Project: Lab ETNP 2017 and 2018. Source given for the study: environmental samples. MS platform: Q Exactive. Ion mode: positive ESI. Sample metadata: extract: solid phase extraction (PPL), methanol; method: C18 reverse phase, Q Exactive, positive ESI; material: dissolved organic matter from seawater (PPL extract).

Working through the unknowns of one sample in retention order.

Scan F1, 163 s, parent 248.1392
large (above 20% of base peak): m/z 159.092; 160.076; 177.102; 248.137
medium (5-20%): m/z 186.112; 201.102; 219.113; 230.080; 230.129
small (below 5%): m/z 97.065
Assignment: [M+H]+ of C13H17N3O2; best candidate, uncertain: 3-amino-N-[2-(5-hydroxy-1H-indol-3-yl)ethyl]propanamide, NCCC(=O)NCCc1c[nH]c2ccc(O)cc12. Class: Indoles and derivatives.
Possible structures for C13H17N3O2 [M+H]+ (probability): 3-amino-N-[2-(5-hydroxy-1H-indol-3-yl)ethyl]propanamide, NCCC(=O)NCCc1c[nH]c2ccc(O)cc12 68%; none of these 32%

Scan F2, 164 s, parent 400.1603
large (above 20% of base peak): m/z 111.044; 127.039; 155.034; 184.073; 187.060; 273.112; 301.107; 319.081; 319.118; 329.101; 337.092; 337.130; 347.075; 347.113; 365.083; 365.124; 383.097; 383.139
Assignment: Low-mass fragments fit 127.039 C6H7O3+, 111.044 C6H7O2+.

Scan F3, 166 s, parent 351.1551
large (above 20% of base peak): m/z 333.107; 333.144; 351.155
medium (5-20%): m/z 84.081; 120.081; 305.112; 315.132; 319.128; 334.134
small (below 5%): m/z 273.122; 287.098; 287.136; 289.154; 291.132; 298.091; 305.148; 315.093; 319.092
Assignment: Precursor loses H2O to 333.144, CH4O to 319.128, C2H6O to 305.112. Fragments: 333.144 C17H21N2O5+, 319.128 C16H19N2O5+, 305.112 C15H17N2O5+, 120.081 C8H10N+. Likely formula C17H22N2O6 ([M+H]+, ion C17H23N2O6+).
Possible structures for C17H22N2O6 [M+H]+ (probability): NC1C2C(CC(=O)O)OCC=C3CN4CCC1(C(=O)C(=O)O)C4CC32 12%; none of these 88%

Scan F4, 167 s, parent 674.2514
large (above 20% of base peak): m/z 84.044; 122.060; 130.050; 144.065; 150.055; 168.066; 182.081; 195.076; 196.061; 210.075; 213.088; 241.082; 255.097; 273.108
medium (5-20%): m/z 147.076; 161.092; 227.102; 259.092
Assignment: Peaks explained: 255.097 C11H15N2O5+, 182.081 C9H12NO3+, 144.065 C6H10NO3+, 84.044 C4H6NO+. Likely formula C27H39N5O15 ([M+H]+, ion C27H40N5O15+).

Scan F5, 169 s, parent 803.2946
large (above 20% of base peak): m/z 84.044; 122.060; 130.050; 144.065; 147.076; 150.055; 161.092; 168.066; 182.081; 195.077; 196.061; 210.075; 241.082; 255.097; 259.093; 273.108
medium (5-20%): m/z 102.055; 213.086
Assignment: Fragment formulas: 182.081 C9H12NO3+, 144.065 C6H10NO3+, 84.044 C4H6NO+. Ion formula probably C32H47N6O18+.

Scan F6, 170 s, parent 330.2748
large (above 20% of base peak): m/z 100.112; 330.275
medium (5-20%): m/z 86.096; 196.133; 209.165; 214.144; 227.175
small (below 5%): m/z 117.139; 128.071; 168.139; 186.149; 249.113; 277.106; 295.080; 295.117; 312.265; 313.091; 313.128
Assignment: Fragment formulas: 214.144 C11H20NO3+, 100.112 C6H14N+, 86.096 C5H12N+. Likely formula C17H35N3O3 ([M+H]+, ion C17H36N3O3+).

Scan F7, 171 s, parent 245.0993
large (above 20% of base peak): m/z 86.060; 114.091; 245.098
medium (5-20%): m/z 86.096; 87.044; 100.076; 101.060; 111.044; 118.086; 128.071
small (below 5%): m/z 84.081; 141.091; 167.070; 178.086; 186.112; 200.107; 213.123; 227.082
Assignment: Low-mass fragments fit 128.071 C6H10NO2+, 114.091 C6H12NO+, 101.060 C5H9O2+, 100.076 C5H10NO+, 86.060 C4H8NO+.

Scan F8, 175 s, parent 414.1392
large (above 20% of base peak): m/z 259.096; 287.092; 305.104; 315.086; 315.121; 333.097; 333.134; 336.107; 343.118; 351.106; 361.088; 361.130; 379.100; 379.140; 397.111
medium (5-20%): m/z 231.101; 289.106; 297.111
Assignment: Fragment formulas: 333.097 C17H17O7+, 315.086 C17H15O6+, 287.092 C16H15O5+. Composition C18H24NO10+; not identified further.
